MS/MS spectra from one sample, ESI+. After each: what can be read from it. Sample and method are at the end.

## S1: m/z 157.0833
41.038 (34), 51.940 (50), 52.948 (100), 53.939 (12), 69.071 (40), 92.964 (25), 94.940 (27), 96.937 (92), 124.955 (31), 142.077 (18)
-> Reads as inorganic or metal-containing ion. (p = 0.80).

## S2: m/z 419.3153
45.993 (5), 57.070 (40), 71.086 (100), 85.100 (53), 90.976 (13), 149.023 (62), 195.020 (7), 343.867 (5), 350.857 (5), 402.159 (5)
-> By mass alone: 71.086 C5H11+, 57.070 C4H9+. Formula: undetermined. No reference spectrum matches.

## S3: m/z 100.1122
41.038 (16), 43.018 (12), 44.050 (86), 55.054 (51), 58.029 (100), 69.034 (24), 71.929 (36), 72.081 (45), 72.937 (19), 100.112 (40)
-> C6H14N+; most likely C6H13N as [M+H]+. No structure assigned. (p = 0.96).
Chance of each structure for C6H13N [M+H]+: CC1CCCCN1: 0.13; Cyclohexylamine, NC1CCCCC1: 0.06; 2,5-dimethylpyrrolidine, CC1CCC(C)N1: 0.03; other: 0.78
Peak formulas, by exact mass: 41.038 C3H5+ (C3H9N lost); 44.050 C2H6N+ (C4H8 lost); 55.054 C4H7+ (C2H7N lost); 72.081 C4H10N+ (C2H4 lost); 100.112 C6H14N+ (precursor)

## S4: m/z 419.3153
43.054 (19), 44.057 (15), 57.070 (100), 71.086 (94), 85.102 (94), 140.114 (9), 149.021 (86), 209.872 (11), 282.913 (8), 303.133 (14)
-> Tentative composition C26H43O4+. The call may need more than this one scan. (p = 0.74).
Peak formulas, by exact mass: 43.054 C3H7+; 57.070 C4H9+; 71.086 C5H11+; 85.102 C6H13+

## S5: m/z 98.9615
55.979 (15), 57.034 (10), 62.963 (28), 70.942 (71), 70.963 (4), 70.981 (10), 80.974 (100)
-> Reads as inorganic or metal-containing ion. (p = 0.80).

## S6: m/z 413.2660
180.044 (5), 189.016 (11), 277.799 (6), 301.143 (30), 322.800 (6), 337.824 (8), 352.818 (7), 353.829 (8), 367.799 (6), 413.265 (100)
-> Tentative composition C24H38NaO4+.

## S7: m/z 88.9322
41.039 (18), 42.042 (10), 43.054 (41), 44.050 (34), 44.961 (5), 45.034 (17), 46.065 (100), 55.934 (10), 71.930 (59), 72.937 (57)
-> Likely iron adduct ion: FeHO2+. (p = 0.97).

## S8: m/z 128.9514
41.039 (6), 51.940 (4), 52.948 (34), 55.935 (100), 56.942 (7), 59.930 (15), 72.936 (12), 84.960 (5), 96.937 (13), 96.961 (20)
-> Reads as inorganic or metal-containing ion. (p = 0.80).

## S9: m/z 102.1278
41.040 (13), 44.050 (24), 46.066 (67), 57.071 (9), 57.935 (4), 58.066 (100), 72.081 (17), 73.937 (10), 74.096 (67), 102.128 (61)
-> Likely Triethylamine, CCN(CC)CC (C6H15N, [M+H]+). (p = 0.80).
Chance of each structure for C6H15N [M+H]+: Triethylamine, CCN(CC)CC: 0.80; other: 0.20
Peak formulas, by exact mass: 44.050 C2H6N+ (C4H10 lost); 46.066 C2H8N+ (C4H8 lost); 57.071 C4H9+ (C2H7N lost); 58.066 C3H8N+ (C3H8 lost); 72.081 C4H10N+ (C2H6 lost); 74.096 C4H12N+ (C2H4 lost); 102.128 C6H16N+ (precursor)

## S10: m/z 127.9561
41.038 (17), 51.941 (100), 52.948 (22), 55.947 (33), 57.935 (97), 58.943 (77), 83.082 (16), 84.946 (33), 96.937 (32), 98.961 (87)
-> Reads as inorganic or metal-containing ion. (p = 0.80).

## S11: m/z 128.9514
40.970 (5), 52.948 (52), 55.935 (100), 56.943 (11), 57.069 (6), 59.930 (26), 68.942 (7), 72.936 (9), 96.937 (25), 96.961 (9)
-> Reads as inorganic or metal-containing ion. (p = 0.80).

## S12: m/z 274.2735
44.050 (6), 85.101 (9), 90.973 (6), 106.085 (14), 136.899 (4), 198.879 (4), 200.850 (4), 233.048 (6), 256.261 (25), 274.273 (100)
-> C16H36NO2+; most likely C16H35NO2 as [M+H]+. No structure assigned.

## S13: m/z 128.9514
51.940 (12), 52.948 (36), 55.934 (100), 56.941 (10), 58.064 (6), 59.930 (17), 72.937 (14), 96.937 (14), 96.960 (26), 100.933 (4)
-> Reads as inorganic or metal-containing ion. (p = 0.80).

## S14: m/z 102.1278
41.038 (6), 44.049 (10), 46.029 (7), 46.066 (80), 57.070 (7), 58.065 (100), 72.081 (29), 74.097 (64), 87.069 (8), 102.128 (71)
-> Likely Triethylamine, CCN(CC)CC (C6H15N, [M+H]+). (p = 0.80).
Chance of each structure for C6H15N [M+H]+: Triethylamine, CCN(CC)CC: 0.80; other: 0.20
Peak formulas, by exact mass: 41.038 C3H5+ (C3H11N lost); 44.049 C2H6N+ (C4H10 lost); 46.066 C2H8N+ (C4H8 lost); 57.070 C4H9+ (C2H7N lost); 58.065 C3H8N+ (C3H8 lost); 72.081 C4H10N+ (C2H6 lost); 74.097 C4H12N+ (C2H4 lost); 102.128 C6H16N+ (precursor)

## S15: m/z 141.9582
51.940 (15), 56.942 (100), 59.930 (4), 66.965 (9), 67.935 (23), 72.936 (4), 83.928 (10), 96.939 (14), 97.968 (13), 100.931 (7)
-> Reads as inorganic or metal-containing ion. (p = 0.80).

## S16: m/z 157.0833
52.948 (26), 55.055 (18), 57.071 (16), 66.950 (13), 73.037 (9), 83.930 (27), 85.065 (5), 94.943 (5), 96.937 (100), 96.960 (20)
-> Reads as inorganic or metal-containing ion. (p = 0.80).

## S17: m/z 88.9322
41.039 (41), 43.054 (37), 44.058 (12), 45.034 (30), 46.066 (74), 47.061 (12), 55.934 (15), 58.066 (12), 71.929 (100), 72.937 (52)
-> Likely iron adduct ion: FeHO2+. (p = 0.97).

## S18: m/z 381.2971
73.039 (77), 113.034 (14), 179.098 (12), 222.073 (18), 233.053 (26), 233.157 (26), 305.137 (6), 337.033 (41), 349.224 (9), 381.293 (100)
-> By mass alone: 113.034 C4H5N2O2+, 73.039 C2H5N2O+. Formula: undetermined. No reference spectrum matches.

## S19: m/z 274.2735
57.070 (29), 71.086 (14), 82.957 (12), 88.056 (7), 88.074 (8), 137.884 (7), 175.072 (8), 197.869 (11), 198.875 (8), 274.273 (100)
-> C16H36NO2+; most likely C16H35NO2 as [M+H]+. No structure assigned.

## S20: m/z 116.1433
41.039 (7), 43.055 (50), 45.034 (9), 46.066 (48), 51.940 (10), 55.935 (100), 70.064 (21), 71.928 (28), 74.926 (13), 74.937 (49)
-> C7H18N+; most likely C7H17N as [M+H]+. No structure assigned. Some main peaks are unassigned, so the spectrum may be mixed.

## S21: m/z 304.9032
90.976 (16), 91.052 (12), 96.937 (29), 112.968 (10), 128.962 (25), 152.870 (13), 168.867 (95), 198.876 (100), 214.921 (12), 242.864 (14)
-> Reads as inorganic or metal-containing ion. (p = 0.80).

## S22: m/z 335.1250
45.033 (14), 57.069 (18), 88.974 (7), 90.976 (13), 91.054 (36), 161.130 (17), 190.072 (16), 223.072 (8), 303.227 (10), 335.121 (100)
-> By mass alone: 91.054 C7H7+, 45.033 C2H5O+. Often a marker: 91.054 (benzyl or tropylium); isomers are possible. Formula: undetermined. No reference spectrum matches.

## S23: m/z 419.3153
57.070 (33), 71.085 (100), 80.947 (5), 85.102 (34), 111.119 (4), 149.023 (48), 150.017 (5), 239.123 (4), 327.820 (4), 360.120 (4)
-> By mass alone: 71.085 C5H11+, 57.070 C4H9+. Formula: undetermined. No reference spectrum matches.

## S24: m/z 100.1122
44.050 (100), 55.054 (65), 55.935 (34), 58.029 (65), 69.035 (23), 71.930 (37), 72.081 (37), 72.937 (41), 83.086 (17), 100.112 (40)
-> Tentative composition C6H14N+. The call may need more than this one scan. (p = 0.84).
Chance of each structure for C6H13N [M+H]+: CC1CCCCN1: 0.09; Cyclohexylamine, NC1CCCCC1: 0.05; other: 0.86
Peak formulas, by exact mass: 44.050 C2H6N+ (C4H8 lost); 55.054 C4H7+ (C2H7N lost); 72.081 C4H10N+ (C2H4 lost); 83.086 C6H11+ (NH3 lost); 100.112 C6H14N+ (precursor)

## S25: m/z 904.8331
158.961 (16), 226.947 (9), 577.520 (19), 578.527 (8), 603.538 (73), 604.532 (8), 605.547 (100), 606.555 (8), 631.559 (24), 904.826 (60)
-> Formula: undetermined. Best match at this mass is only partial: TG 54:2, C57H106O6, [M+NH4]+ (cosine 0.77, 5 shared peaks).

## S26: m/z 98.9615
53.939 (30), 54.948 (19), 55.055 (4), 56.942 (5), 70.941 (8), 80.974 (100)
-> Reads as inorganic or metal-containing ion. (p = 0.80).

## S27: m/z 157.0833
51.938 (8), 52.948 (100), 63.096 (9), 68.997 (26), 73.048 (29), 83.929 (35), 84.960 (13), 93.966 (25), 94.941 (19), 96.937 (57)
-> Reads as inorganic or metal-containing ion. (p = 0.80).

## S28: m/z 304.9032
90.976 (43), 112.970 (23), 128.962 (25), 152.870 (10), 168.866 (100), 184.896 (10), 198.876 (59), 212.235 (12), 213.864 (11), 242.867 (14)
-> Reads as inorganic or metal-containing ion. (p = 0.80).

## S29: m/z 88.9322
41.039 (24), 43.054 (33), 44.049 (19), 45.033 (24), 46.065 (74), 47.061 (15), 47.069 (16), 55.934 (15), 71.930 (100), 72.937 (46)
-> Likely iron adduct ion: FeHO2+. (p = 0.97).

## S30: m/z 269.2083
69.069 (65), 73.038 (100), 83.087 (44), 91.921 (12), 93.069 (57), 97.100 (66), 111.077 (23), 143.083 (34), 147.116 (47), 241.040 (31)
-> By mass alone: 69.069 C5H9+. Formula: undetermined. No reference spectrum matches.

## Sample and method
Organism or sample type: Homo sapiens
Mass spectrometer: 6545 Q-TOF LC/MS
Study: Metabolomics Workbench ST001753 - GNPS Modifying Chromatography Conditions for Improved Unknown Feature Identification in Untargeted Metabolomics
